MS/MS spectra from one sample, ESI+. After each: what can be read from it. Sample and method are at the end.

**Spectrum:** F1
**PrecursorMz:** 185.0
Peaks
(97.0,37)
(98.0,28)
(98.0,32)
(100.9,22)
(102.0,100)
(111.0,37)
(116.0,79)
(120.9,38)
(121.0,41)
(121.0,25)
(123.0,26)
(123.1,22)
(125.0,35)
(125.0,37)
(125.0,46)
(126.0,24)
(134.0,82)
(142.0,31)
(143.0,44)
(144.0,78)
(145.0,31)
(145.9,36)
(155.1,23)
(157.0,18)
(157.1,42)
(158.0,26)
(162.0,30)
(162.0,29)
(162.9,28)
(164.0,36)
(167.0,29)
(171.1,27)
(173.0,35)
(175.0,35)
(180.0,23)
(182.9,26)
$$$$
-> Reads as inorganic or metal-containing ion. tR 4.1 min.

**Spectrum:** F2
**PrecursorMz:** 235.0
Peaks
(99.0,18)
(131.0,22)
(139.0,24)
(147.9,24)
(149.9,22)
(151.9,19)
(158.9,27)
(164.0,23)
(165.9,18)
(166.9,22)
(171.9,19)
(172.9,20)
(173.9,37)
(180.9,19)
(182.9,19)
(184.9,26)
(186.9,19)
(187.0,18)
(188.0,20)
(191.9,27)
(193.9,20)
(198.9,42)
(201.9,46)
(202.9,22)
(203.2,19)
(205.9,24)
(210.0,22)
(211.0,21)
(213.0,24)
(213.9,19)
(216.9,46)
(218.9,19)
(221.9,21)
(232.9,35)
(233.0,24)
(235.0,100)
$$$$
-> Reads as inorganic or metal-containing ion. tR 4.2 min.

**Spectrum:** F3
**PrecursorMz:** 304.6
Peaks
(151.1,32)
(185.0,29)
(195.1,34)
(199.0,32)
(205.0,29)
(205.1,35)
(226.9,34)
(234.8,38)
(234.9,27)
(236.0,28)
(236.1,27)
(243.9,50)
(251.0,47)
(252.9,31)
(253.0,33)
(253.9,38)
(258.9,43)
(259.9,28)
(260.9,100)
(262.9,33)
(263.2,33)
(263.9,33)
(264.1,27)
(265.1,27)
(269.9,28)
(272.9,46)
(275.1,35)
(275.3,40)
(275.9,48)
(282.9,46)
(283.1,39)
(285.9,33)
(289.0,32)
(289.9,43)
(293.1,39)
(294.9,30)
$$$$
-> Reads as inorganic or metal-containing ion. tR 3.5 min.

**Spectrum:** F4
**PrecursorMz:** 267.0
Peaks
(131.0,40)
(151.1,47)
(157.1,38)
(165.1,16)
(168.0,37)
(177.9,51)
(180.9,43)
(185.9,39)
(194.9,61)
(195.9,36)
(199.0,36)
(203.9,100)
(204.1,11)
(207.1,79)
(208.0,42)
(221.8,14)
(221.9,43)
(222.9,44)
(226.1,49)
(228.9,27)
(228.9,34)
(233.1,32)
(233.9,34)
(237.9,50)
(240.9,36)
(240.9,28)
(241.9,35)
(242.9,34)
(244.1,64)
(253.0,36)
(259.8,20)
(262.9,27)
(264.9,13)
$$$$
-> Reads as inorganic or metal-containing ion. tR 3.2 min.

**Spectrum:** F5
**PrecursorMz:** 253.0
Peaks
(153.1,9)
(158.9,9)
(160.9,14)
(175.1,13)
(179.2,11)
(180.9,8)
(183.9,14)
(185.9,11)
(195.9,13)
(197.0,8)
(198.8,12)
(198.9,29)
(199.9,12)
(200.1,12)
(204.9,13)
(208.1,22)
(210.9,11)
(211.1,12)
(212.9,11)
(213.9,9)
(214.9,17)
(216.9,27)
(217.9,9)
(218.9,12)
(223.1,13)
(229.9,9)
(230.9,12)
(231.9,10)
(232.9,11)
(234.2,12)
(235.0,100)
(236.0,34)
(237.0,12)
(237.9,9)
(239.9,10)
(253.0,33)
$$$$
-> Reads as inorganic or metal-containing ion. tR 3.7 min.

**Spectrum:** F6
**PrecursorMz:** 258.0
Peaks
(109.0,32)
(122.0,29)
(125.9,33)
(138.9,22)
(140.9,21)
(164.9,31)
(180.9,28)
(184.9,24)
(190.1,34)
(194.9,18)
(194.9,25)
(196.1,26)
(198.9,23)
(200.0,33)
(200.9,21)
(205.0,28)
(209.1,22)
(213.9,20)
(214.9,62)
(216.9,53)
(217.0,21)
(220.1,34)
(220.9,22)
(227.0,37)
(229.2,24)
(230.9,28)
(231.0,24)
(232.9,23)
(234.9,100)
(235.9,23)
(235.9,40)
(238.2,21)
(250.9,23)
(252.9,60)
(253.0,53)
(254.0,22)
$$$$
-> Reads as inorganic or metal-containing ion. tR 4.0 min.

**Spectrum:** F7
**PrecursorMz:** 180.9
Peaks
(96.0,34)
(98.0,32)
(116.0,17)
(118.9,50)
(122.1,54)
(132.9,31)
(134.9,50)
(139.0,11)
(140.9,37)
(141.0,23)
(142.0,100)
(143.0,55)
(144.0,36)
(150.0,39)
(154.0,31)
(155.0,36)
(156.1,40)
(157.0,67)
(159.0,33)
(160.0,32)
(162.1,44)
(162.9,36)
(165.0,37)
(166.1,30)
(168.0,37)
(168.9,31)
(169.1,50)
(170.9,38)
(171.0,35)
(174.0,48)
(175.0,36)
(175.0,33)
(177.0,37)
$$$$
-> Reads as inorganic or metal-containing ion. tR 2.6 min.

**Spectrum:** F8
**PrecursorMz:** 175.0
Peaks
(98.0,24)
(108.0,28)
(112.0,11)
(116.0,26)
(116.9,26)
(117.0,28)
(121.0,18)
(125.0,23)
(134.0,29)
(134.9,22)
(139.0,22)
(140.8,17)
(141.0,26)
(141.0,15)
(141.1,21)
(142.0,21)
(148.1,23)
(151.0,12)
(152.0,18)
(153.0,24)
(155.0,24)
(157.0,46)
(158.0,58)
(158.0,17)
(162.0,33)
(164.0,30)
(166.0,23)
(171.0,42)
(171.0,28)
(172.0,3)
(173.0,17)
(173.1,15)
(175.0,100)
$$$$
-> Reads as inorganic or metal-containing ion. tR 3.0 min.

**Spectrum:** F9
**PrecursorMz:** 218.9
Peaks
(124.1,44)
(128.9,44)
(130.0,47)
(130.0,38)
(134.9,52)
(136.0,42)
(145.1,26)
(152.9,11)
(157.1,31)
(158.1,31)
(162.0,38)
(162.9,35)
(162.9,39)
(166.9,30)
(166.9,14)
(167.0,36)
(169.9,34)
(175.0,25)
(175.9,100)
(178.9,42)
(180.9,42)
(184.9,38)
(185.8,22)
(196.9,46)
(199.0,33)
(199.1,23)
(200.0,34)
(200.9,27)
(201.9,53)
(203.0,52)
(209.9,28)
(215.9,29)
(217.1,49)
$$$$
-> Reads as inorganic or metal-containing ion. tR 3.8 min.

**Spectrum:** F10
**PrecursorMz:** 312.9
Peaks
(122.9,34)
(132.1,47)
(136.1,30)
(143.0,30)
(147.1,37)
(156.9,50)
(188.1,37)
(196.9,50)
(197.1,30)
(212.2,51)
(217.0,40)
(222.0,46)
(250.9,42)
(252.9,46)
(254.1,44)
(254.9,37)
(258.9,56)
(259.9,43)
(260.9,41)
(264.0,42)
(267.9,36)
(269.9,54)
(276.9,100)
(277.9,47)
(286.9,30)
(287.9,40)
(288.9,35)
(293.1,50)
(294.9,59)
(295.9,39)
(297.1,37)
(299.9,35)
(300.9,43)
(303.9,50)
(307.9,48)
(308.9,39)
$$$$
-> Reads as inorganic or metal-containing ion. tR 3.0 min.

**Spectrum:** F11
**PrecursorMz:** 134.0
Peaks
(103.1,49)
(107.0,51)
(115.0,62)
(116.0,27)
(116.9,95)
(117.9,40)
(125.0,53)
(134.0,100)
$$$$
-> Reads as inorganic or metal-containing ion. tR 3.8 min.

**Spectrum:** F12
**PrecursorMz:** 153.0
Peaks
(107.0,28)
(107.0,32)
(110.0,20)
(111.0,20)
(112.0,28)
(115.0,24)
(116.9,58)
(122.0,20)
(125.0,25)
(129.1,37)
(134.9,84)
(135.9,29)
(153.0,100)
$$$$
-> Reads as inorganic or metal-containing ion. tR 3.2 min.

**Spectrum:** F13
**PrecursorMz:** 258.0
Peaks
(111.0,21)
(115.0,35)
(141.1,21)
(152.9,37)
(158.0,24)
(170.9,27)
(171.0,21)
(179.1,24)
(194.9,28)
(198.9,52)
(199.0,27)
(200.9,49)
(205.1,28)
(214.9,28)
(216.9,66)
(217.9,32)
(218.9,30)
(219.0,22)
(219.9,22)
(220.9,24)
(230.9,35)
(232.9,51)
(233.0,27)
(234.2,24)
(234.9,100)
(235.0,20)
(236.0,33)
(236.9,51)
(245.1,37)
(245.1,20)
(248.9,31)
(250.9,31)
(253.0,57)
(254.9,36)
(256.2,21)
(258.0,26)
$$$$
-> Reads as inorganic or metal-containing ion. tR 3.1 min.

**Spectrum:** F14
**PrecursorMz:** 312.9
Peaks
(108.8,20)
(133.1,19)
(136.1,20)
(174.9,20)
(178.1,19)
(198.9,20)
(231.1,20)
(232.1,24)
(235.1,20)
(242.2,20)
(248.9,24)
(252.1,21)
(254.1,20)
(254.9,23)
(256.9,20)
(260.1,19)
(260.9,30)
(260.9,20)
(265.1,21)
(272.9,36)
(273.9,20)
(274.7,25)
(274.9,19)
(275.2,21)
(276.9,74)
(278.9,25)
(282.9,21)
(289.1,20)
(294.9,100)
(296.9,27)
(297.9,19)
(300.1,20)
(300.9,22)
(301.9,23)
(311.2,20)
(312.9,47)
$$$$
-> Reads as inorganic or metal-containing ion. tR 2.6 min.

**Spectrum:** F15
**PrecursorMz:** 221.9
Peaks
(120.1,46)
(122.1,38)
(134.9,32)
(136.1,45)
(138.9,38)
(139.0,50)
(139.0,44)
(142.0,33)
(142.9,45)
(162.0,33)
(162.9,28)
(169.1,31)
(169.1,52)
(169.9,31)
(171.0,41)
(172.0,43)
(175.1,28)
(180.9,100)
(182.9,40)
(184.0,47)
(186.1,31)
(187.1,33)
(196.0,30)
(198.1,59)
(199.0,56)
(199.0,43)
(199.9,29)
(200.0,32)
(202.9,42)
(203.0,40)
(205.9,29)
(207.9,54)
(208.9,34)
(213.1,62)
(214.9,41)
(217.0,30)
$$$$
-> Reads as inorganic or metal-containing ion. tR 2.6 min.

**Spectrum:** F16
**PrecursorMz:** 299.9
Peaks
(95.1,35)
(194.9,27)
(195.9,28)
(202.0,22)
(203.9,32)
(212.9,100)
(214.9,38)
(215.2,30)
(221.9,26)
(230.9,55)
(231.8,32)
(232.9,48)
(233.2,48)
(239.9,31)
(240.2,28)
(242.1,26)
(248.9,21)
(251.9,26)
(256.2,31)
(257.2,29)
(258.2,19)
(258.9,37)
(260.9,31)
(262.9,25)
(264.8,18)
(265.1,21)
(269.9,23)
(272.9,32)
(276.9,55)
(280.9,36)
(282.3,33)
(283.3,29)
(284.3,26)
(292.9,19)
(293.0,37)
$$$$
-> Reads as inorganic or metal-containing ion. tR 4.3 min.

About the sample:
Species named by the depositors: Montastraea annularis
Acquired on: maXis
Run details: method: maXis
Study: M annularis microbial community isolates
